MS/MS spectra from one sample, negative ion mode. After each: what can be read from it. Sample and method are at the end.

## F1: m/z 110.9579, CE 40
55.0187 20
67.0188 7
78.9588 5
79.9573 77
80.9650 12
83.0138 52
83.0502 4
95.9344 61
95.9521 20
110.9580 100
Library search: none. No formula scored well. The spectrum may be mixed. Retention 177 s.

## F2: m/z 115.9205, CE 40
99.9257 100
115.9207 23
Reads as inorganic or metal-containing ion. The spectrum may be mixed. Retention 190 s.

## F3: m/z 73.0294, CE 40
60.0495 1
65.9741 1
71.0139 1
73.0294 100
Ion C3H5O2-, likely [M-H]- of C3H6O2; structure open. Retention 195 s.

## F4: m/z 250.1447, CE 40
166.0536 2
178.0511 12 C9H8NO3- loss of C5H12
179.0586 5 C9H9NO3-•
218.1181 4 C13H16NO2- loss of CH4O
229.1747 5
234.1140 2 C13H16NO3- loss of CH4
250.1449 100 C14H20NO3- precursor
Ion C14H20NO3-, likely [M-H]- of C14H21NO3; structure open. Retention 196 s.

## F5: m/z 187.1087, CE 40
59.0136 6 C2H3O2-
73.0405 9 C2H5N2O-
74.0247 22 C2H4NO2-
83.0503 10 C5H7O-
88.0402 7 C3H6NO2- loss of C5H9NO
111.0810 7 C7H11O- loss of CH4N2O2
125.0610 5 C7H9O2- loss of CH6N2O
125.0969 20
126.1004 14
130.0873 37 C6H12NO2- loss of C2H3NO
143.0711 9 C7H11O3- loss of CH4N2
143.1188 56 C7H15N2O- loss of CO2
173.0825 5
187.1093 100 C8H15N2O3- precursor
Ion C8H15N2O3-, likely [M-H]- of C8H16N2O3; structure open. Class: Carboxylic acids and derivatives. Retention 178 s.

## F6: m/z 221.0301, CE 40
59.0137 27 C2H3O2-
71.0135 8 C3H3O2-
89.0243 36 C3H5O3-
91.0186 9
93.0344 100
99.0815 6
117.0189 11 C4H5O4-
136.0526 5
137.0243 80
148.9915 7
155.8175 5
206.1263 11
Ion formula probably C7H9O8-. The spectrum may be mixed. Retention 188 s.

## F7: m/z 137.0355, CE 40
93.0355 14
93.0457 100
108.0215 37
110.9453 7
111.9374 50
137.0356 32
Composition C6H5N2O2-; not identified further. Retention 179 s.

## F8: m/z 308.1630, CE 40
62.9639 7
71.0135 2 C3H3O2-
77.0444 2
78.9590 18 O3P-
80.9746 30 H2O3P-
106.9903 15 C2H4O3P-
135.0659 1
152.9958 9 C3H6O5P-
308.1635 100 C13H27NO5P- precursor
Ion formula probably C13H27NO5P-. Retention 177 s.
Chance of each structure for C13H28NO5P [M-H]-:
CC(C)CCCCCCCOP(=O)(O)CCC(=O)NO, p=12%
2-[3,7-dimethyloctyl(phosphonomethyl)amino]acetic acid, CC(C)CCCC(C)CCN(CC(=O)O)CP(=O)(O)O, p=6%
2-[decyl(phosphonomethyl)amino]acetic acid, CCCCCCCCCCN(CC(=O)O)CP(=O)(O)O, p=5%
other, p=77%

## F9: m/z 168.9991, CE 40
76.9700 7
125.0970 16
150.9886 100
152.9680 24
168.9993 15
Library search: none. No formula scored well. Precursor loses H2O to 150.9886. Retention 199 s.

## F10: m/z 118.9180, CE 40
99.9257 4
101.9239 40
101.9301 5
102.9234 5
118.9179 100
Reads as inorganic or metal-containing ion. The spectrum may be mixed. Retention 200 s.

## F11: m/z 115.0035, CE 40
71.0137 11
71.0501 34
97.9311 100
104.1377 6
Composition C4H3O4-; not identified further. The spectrum may be mixed. Retention 189 s.

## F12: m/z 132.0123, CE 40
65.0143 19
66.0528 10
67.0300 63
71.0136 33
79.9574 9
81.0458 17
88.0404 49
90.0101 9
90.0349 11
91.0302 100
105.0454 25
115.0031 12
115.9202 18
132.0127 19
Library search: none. No formula scored well. Low-mass fragments fit 71.0136 C3H3O2-. Retention 179 s.

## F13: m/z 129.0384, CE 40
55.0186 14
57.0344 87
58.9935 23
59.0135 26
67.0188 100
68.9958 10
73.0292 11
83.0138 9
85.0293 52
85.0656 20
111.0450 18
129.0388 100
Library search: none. No formula scored well. Low-mass fragments fit 67.0188 C4H3O-, 57.0344 C3H5O-, 55.0186 C3H3O-. The spectrum may be mixed. Retention 199 s.

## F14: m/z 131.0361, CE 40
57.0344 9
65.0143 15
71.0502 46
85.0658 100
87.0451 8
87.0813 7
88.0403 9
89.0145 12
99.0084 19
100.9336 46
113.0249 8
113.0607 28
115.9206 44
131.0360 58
Ion formula probably C6H3N4-. The call may need more than this one scan. Some main peaks are unassigned, so the spectrum may be mixed. The spectrum may be mixed. Retention 177 s.

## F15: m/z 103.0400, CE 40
50.4191 10
52.3962 10
57.0344 94 C3H5O- loss of CH2O2
59.0136 67 C2H3O2- loss of C2H4O
63.2232 10
103.0399 100 C4H7O3- precursor
Composition C4H7O3-; not identified further. Retention 180 s.

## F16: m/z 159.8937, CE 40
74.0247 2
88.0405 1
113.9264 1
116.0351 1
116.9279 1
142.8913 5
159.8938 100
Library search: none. No formula scored well. Retention 183 s.

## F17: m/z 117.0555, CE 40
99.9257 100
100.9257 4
Ion formula probably C5H9O3-. This ion alone may not settle the call. The spectrum may be mixed. Retention 199 s.

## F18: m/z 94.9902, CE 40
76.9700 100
Ion formula probably CH4O3P-. Some main peaks are unassigned, so the spectrum may be mixed. The spectrum may be mixed. Retention 187 s.

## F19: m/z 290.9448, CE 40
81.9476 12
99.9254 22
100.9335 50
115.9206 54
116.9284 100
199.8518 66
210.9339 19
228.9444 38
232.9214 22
Reads as inorganic or metal-containing ion. Retention 198 s.

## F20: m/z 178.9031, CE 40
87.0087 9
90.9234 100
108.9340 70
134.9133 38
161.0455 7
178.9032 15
Reads as inorganic or metal-containing ion. Retention 179 s.

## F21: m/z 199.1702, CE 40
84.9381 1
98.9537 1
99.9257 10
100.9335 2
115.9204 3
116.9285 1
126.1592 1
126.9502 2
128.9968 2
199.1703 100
Composition C12H23O2-; not identified further. Retention 195 s.

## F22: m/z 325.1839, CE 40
183.0119 35 C8H7O3S-
184.0200 6 C8H8O3S-•
197.0280 6 C9H9O3S-
212.1073 3
325.1848 100 C18H29O3S- precursor
[M-H]- of C18H30O3S; a weak lead is Dodecylbenzenesulfonic acid, CCCCCCCCCCCCc1ccc(S(=O)(=O)O)cc1 or something close to it. Class: Benzene and substituted derivatives. Retention 189 s.
Chance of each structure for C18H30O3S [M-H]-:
Dodecylbenzenesulfonic acid, CCCCCCCCCCCCc1ccc(S(=O)(=O)O)cc1, p=48%
4-dodecan-3-ylbenzenesulfonic acid, CCCCCCCCCC(CC)c1ccc(S(=O)(=O)O)cc1, p=15%
4-dodecan-2-ylbenzenesulfonic acid, CCCCCCCCCCC(C)c1ccc(S(=O)(=O)O)cc1, p=4%
3-dodecylbenzenesulfonic acid, CCCCCCCCCCCCc1cccc(S(=O)(=O)O)c1, p=4%
other, p=29%

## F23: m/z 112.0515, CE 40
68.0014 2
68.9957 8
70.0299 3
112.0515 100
Composition C4H6N3O-; not identified further. Retention 184 s.

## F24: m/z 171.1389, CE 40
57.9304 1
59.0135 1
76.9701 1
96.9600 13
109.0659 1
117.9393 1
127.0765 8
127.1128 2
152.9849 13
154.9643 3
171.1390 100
Ion C10H19O2-, likely [M-H]- of C10H20O2; structure open. Retention 195 s.

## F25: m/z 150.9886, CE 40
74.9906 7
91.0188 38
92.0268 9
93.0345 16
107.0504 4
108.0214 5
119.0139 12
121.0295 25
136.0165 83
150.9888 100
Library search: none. No formula scored well. The spectrum may be mixed. Retention 194 s.

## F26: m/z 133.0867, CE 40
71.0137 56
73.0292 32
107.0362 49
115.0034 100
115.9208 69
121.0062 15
Ion formula probably C6H13O3-. Retention 201 s.

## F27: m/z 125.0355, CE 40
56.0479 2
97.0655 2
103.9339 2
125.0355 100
Ion formula probably C5H5N2O2-. Retention 178 s.

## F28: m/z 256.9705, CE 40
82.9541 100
Reads as inorganic or metal-containing ion. Retention 178 s.

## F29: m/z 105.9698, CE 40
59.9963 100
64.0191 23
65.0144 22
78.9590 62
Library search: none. No formula scored well. Precursor loses HCN to 78.9590. The spectrum may be mixed. Retention 199 s.

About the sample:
MS platform: Thermo Q Exactive HF-X Orbitrap
Method: data-dependent MS/MS, negative mode
Run type: pooled QC
This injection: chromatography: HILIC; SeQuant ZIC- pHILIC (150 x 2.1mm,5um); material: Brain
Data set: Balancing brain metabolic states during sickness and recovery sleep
